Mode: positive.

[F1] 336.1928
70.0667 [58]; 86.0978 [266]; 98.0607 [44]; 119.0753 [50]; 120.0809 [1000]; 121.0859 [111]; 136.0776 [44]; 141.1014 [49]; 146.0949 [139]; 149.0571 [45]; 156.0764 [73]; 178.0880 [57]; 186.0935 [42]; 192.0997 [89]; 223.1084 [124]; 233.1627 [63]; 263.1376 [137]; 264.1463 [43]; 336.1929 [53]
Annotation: [M+H]+ of C17H25N3O4; a weak lead is Leu-Phe-Gly, CC(C)CC(N)C(=O)NC(Cc1ccccc1)C(=O)NCC(=O)O or something close to it. Estimated probability 0.51. Elutes at 2.9 min.
Fragment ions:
336.1929: C17H26N3O4+ (precursor)
223.1084: C11H15N2O3+
192.0997: C6H14N3O4+
178.0880: C10H12NO2+
149.0571: C4H9N2O4+
98.0607: C5H8NO+
86.0978: C5H12N+
Ranked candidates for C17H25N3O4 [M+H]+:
Leu-Phe-Gly, CC(C)CC(N)C(=O)NC(Cc1ccccc1)C(=O)NCC(=O)O (0.34)
Leu-Gly-Phe, CC(C)CC(N)C(=O)NCC(=O)NC(Cc1ccccc1)C(=O)O (0.11)
Phe-Leu-Gly, CC(C)CC(NC(=O)C(N)Cc1ccccc1)C(=O)NCC(=O)O (0.06)
Gly-Leu-Phe, CC(C)CC(NC(=O)CN)C(=O)NC(Cc1ccccc1)C(=O)O (0.06)
Ile-Phe-Gly, CCC(C)C(N)C(=O)NC(Cc1ccccc1)C(=O)NCC(=O)O (0.05)
none of these (0.38)

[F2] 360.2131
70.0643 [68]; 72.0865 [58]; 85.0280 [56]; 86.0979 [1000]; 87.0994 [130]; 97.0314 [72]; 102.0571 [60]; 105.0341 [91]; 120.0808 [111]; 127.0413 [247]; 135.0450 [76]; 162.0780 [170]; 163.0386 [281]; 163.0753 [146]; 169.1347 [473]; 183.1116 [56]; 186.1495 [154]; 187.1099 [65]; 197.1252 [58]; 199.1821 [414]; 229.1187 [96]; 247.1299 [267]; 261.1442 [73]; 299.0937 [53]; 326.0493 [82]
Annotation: Ion formula probably C16H30N3O6+. Estimated probability 0.63. Elutes at 1.5 min.
Fragment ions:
261.1442: C11H21N2O5+
247.1299: C10H19N2O5+
229.1187: C10H17N2O4+
199.1821: C11H23N2O+
186.1495: C10H20NO2+
169.1347: C9H17N2O+
163.0753: C10H11O2+
163.0386: C7H5N3O2+•
135.0450: C8H7O2+
127.0413: C9H5N+•
105.0341: C7H5O+
85.0280: C4H5O2+
Ranked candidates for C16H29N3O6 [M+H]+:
Ile-Ile-Asp, CCC(C)C(N)C(=O)NC(C(=O)NC(CC(=O)O)C(=O)O)C(C)CC (0.07)
Leu-Leu-Asp, CC(C)CC(N)C(=O)NC(CC(C)C)C(=O)NC(CC(=O)O)C(=O)O (0.07)
Leu-Asp-Leu, CC(C)CC(N)C(=O)NC(CC(=O)O)C(=O)NC(CC(C)C)C(=O)O (0.07)
Ile-Asp-Ile, CCC(C)C(N)C(=O)NC(CC(=O)O)C(=O)NC(C(=O)O)C(C)CC (0.06)
Ile-Leu-Asp, CCC(C)C(N)C(=O)NC(CC(C)C)C(=O)NC(CC(=O)O)C(=O)O (0.05)
none of these (0.68)

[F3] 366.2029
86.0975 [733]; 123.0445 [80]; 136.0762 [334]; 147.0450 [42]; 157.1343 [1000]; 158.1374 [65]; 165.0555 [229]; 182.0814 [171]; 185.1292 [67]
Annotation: Ion C18H28N3O5+, likely [M+H]+ of C18H27N3O5; structure open. Estimated probability 0.98. Elutes at 2.8 min.
Fragment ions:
185.1292: C9H17N2O2+
182.0814: C9H12NO3+
165.0555: C9H9O3+
157.1343: C8H17N2O+
147.0450: C9H7O2+
136.0762: C8H10NO+
123.0445: C7H7O2+
86.0975: C5H12N+
Ranked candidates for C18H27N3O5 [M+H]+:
Ile-Ala-Tyr, CCC(C)C(N)C(=O)NC(C)C(=O)NC(Cc1ccc(O)cc1)C(=O)O (0.07)
Leu-Ala-Tyr, CC(C)CC(N)C(=O)NC(C)C(=O)NC(Cc1ccc(O)cc1)C(=O)O (0.06)
none of these (0.87)

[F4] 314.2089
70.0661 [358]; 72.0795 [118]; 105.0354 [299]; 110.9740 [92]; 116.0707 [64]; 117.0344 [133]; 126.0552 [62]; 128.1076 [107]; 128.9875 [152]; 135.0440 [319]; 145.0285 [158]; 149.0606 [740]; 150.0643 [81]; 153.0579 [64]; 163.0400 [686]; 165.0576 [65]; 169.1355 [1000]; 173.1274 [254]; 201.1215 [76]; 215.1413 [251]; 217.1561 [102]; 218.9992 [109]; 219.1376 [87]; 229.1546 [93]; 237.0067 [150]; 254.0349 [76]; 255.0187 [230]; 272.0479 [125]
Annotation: Ion formula probably C15H28N3O4+. This scan alone may not settle the call. Estimated probability 0.87. Elutes at 1.4 min.
Fragment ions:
229.1546: C11H21N2O3+
217.1561: C10H21N2O3+
215.1413: C10H19N2O3+
163.0400: C9H7O3+
149.0606: C9H9O2+
145.0285: C9H5O2+
135.0440: C8H7O2+
128.1076: C7H14NO+
126.0552: C6H8NO2+
117.0344: C8H5O+
116.0707: C5H10NO2+
70.0661: C4H8N+

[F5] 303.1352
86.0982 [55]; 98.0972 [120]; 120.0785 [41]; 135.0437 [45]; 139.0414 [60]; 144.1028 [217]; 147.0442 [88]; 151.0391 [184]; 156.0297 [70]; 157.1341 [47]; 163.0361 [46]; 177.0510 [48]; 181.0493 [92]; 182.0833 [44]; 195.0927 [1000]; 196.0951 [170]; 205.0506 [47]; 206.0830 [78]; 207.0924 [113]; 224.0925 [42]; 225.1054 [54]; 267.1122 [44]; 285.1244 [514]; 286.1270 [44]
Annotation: [M+H]+ of C16H18N2O4; best candidate, uncertain: Aspergillspin B, OCC(O)C(O)CC(O)c1nccc2c1[nH]c1ccccc12. Class: Harmala alkaloids. Estimated probability 0.58. Elutes at 2.4 min.
Fragment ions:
285.1244: C16H17N2O3+
224.0925: C11H14NO4+
207.0924: C14H11N2+
206.0830: C11H12NO3+
205.0506: C11H9O4+
195.0927: C13H11N2+
181.0493: C9H9O4+
156.0297: C6H6NO4+
151.0391: C8H7O3+
147.0442: C9H7O2+
144.1028: C7H14NO2+
135.0437: C8H7O2+
98.0972: C6H12N+
Ranked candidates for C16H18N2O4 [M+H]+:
Aspergillspin B, OCC(O)C(O)CC(O)c1nccc2c1[nH]c1ccccc12 (0.58)
none of these (0.42)

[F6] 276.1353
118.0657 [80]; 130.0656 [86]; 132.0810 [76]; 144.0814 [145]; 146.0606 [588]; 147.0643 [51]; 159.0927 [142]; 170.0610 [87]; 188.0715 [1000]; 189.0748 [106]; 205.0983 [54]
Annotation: Likely Alanyl-tryptophan, CC(N)C(=O)NC(Cc1c[nH]c2ccccc12)C(=O)O or a close isomer (C14H17N3O3, [M+H]+). Class: Carboxylic acids and derivatives. Estimated probability 0.71. Elutes at 1.6 min.
Fragment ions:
205.0983: C11H13N2O2+
188.0715: C11H10NO2+
170.0610: C11H8NO+
159.0927: C10H11N2+
146.0606: C9H8NO+
144.0814: C10H10N+
132.0810: C9H10N+
130.0656: C9H8N+
118.0657: C8H8N+
Ranked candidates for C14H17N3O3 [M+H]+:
Alanyl-tryptophan, CC(N)C(=O)NC(Cc1c[nH]c2ccccc12)C(=O)O (0.71)
none of these (0.29)

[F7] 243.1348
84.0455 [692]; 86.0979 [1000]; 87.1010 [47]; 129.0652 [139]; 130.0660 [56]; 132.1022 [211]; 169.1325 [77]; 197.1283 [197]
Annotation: Ion formula C11H19N2O4+; adduct and structure open. Elutes at 2.6 min.

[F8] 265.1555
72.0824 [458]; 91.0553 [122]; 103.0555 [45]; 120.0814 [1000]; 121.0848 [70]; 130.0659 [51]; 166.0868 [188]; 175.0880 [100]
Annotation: Ion C14H21N2O3+, likely [M+H]+ of C14H20N2O3; structure open. Class: Carboxylic acids and derivatives. Estimated probability 0.98. Elutes at 2.1 min.
Fragment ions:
175.0880: C10H11N2O+
166.0868: C9H12NO2+
130.0659: C9H8N+
103.0555: C8H7+
91.0553: C7H7+
Ranked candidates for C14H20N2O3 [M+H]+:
Valylphenylalanine, CC(C)C(N)C(=O)NC(Cc1ccccc1)C(=O)O (0.10)
none of these (0.90)

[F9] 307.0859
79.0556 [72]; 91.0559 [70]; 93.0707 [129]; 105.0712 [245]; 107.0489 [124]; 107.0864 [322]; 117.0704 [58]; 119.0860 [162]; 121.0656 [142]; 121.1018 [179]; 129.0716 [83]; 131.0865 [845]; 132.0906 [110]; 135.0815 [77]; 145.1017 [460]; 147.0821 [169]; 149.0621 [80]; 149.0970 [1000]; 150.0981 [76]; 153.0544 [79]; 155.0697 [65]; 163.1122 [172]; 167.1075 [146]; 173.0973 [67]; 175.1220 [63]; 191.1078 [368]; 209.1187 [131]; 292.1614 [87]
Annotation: Ion formula probably C12H19O7S+. Estimated probability 0.55. Elutes at 2.7 min.
Fragment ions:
209.1187: C12H17O3+
167.1075: C10H15O2+
163.1122: C11H15O+
153.0544: C8H9O3+
149.0970: C10H13O+
147.0821: C10H11O+
145.1017: C11H13+
135.0815: C9H11O+
131.0865: C10H11+
121.1018: C9H13+
121.0656: C8H9O+
119.0860: C9H11+
117.0704: C9H9+
107.0864: C8H11+
107.0489: C7H7O+
105.0712: C8H9+
93.0707: C7H9+
Ranked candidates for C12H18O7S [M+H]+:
Sulfo jasmonate, O=C(O)CC1CCC(=O)C1CC=CCCOS(=O)(=O)O (0.23)
CC(C=CCC1C(=O)CCC1CC(=O)O)OS(=O)(=O)O (0.06)
none of these (0.71)

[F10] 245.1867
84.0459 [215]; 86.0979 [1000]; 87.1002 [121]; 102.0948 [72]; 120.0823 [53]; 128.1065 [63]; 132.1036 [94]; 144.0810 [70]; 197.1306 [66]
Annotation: Ion formula probably C12H25N2O3+. This spectrum alone may not be enough to confirm it. Elutes at 2.4 min.

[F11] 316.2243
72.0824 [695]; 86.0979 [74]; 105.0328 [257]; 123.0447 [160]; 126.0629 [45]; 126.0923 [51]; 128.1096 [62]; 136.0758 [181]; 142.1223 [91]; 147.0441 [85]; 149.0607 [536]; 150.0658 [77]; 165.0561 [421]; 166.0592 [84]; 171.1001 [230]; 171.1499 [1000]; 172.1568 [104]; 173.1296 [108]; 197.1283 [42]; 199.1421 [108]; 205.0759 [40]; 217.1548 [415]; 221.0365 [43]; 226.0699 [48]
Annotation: [M+H]+ of C15H29N3O4; a weak lead is CC(C)C(N)C(=O)NC(C(=O)NC(C(=O)O)C(C)C)C(C)C or something close to it. Class: Polypeptides. This scan alone may not settle the call. Estimated probability 0.65. Elutes at 2.1 min.
Fragment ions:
217.1548: C10H21N2O3+
197.1283: C10H17N2O2+
173.1296: C8H17N2O2+
171.1499: C9H19N2O+
165.0561: C9H9O3+
149.0607: C9H9O2+
147.0441: C9H7O2+
142.1223: C8H16NO+
136.0758: C8H10NO+
126.0923: C7H12NO+
123.0447: C7H7O2+
105.0328: C5H3N3+•
Ranked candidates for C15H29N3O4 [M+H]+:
CC(C)C(N)C(=O)NC(C(=O)NC(C(=O)O)C(C)C)C(C)C (0.65)
none of these (0.35)

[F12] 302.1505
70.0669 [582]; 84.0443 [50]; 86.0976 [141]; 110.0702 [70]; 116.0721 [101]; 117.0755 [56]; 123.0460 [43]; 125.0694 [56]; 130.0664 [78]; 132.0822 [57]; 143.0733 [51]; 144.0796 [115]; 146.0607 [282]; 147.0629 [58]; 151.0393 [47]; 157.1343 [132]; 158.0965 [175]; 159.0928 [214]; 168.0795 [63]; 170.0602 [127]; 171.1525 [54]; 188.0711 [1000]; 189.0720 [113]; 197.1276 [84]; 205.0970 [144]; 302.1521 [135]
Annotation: [M+H]+ of C16H19N3O3; a weak lead is prolyltryptophan, O=C(O)C(Cc1c[nH]c2ccccc12)NC(=O)C1CCCN1 or something close to it. Class: Carboxylic acids and derivatives. Estimated probability 0.62. Elutes at 2.1 min.
Fragment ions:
302.1521: C16H20N3O3+ (precursor)
205.0970: C11H13N2O2+
188.0711: C11H10NO2+
170.0602: C11H8NO+
159.0928: C10H11N2+
158.0965: C11H12N+
151.0393: C8H7O3+
146.0607: C9H8NO+
132.0822: C9H10N+
130.0664: C9H8N+
116.0721: C5H10NO2+
86.0976: C5H12N+
84.0443: C4H6NO+
Ranked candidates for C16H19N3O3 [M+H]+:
prolyltryptophan, O=C(O)C(Cc1c[nH]c2ccccc12)NC(=O)C1CCCN1 (0.62)
none of these (0.38)

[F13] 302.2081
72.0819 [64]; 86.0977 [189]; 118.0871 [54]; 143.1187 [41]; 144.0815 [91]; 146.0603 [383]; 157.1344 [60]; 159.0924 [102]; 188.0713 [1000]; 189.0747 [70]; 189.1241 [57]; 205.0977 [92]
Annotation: Ion formula probably C14H28N3O4+. Much of the strong signal is not assigned to this ion. Elutes at 2.9 min.

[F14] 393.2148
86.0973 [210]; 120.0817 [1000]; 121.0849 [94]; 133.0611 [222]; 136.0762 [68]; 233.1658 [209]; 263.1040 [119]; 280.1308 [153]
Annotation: [M+H]+ of C19H28N4O5; a weak lead is Leu-Phe-Asn, CC(C)CC(N)C(=O)NC(Cc1ccccc1)C(=O)NC(CC(N)=O)C(=O)O or something close to it. Class: Polypeptides. Estimated probability 0.52. Elutes at 2.0 min.
Fragment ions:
280.1308: C13H18N3O4+
263.1040: C13H15N2O4+
233.1658: C14H21N2O+
136.0762: C8H10NO+
133.0611: C4H9N2O3+
86.0973: C5H12N+
Ranked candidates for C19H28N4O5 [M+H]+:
Leu-Phe-Asn, CC(C)CC(N)C(=O)NC(Cc1ccccc1)C(=O)NC(CC(N)=O)C(=O)O (0.08)
Ile-Phe-Asn, CCC(C)C(N)C(=O)NC(Cc1ccccc1)C(=O)NC(CC(N)=O)C(=O)O (0.04)
none of these (0.88)

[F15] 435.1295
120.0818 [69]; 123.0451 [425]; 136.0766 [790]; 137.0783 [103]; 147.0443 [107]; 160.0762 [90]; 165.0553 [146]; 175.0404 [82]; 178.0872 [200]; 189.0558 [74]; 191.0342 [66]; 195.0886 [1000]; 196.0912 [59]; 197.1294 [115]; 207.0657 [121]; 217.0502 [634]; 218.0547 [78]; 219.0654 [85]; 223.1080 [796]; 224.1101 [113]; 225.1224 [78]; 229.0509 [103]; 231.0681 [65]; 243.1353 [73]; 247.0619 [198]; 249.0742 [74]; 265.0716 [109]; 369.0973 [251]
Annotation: Ion C21H23O10+, likely [M+H]+ of C21H22O10; structure open. Much of the strong signal is not assigned to this ion. Elutes at 2.2 min.

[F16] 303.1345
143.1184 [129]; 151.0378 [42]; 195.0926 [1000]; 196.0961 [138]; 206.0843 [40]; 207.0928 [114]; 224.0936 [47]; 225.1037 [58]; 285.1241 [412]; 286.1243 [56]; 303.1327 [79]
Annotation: [M+H]+ of C16H18N2O4; best candidate, uncertain: Aspergillspin B, OCC(O)C(O)CC(O)c1nccc2c1[nH]c1ccccc12. Class: Harmala alkaloids. Estimated probability 0.61. Elutes at 2.8 min.
Fragment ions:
303.1327: C16H19N2O4+ (precursor)
285.1241: C16H17N2O3+
225.1037: C14H13N2O+
224.0936: C11H14NO4+
207.0928: C14H11N2+
195.0926: C13H11N2+
Ranked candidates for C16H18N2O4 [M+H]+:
Aspergillspin B, OCC(O)C(O)CC(O)c1nccc2c1[nH]c1ccccc12 (0.61)
none of these (0.39)

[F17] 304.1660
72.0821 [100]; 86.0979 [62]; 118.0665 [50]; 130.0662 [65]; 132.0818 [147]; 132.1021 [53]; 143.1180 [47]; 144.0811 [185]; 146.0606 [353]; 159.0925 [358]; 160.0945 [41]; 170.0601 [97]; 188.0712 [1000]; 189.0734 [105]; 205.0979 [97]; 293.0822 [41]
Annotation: [M+H]+ of C16H21N3O3; a weak lead is Val-trp, CC(C)C(N)C(=O)NC(Cc1c[nH]c2ccccc12)C(=O)O or something close to it. Class: Carboxylic acids and derivatives. Estimated probability 0.62. Elutes at 2.9 min.
Fragment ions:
205.0979: C11H13N2O2+
188.0712: C11H10NO2+
170.0601: C11H8NO+
159.0925: C10H11N2+
146.0606: C9H8NO+
144.0811: C10H10N+
143.1180: C7H15N2O+
132.1021: C6H14NO2+
132.0818: C9H10N+
130.0662: C9H8N+
118.0665: C8H8N+
Ranked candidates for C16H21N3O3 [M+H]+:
Val-trp, CC(C)C(N)C(=O)NC(Cc1c[nH]c2ccccc12)C(=O)O (0.62)
2-(2-aminopentanoylamino)-3-(1H-indol-3-yl)propanoic acid, CCCC(N)C(=O)NC(Cc1c[nH]c2ccccc12)C(=O)O (0.07)
tryptophylvaline, CC(C)C(NC(=O)C(N)Cc1c[nH]c2ccccc12)C(=O)O (0.04)
none of these (0.27)

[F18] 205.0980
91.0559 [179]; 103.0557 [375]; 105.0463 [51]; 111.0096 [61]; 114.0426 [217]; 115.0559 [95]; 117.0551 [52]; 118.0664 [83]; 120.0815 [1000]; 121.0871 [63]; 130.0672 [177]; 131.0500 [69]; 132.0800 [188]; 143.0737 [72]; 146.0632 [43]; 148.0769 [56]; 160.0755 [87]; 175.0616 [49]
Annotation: [M+H]+ of C11H12N2O2; a weak lead is O=C1CNC(=O)C(Cc2ccccc2)N1 or something close to it. Class: Carboxylic acids and derivatives. This scan alone may not settle the call. Estimated probability 0.53. Elutes at 1.5 min.
Fragment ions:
160.0755: C10H10NO+
148.0769: C9H10NO+
131.0500: C9H7O+
118.0664: C8H8N+
103.0557: C8H7+
Ranked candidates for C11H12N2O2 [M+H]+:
O=C1CNC(=O)C(Cc2ccccc2)N1 (0.53)
none of these (0.47)

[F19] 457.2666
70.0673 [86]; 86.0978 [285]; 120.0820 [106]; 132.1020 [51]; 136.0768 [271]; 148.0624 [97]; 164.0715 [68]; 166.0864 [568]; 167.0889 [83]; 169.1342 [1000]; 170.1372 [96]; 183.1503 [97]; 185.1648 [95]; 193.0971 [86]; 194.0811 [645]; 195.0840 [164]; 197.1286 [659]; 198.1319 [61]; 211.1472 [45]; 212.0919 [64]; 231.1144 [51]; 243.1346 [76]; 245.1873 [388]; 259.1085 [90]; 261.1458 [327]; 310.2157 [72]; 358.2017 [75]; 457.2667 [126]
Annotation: Ion C21H37N4O7+, likely [M+H]+ of C21H36N4O7; structure open. Estimated probability 0.77. Elutes at 2.6 min.
Fragment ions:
457.2667: C21H37N4O7+ (precursor)
261.1458: C11H21N2O5+
245.1873: C12H25N2O3+
243.1346: C11H19N2O4+
231.1144: C13H15N2O2+
212.0919: C10H14NO4+
197.1286: C10H17N2O2+
193.0971: C10H13N2O2+
185.1648: C10H21N2O+
183.1503: C10H19N2O+
169.1342: C9H17N2O+
166.0864: C9H12NO2+
164.0715: C9H10NO2+
136.0768: C8H10NO+
132.1020: C6H14NO2+
86.0978: C5H12N+

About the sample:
Source given for the study: food metagenome
Instrument: maXis
Material: beverage
Method: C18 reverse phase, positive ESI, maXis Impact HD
Extract: ethanol-water
Title: GFOP - Food - Plate1-26;28
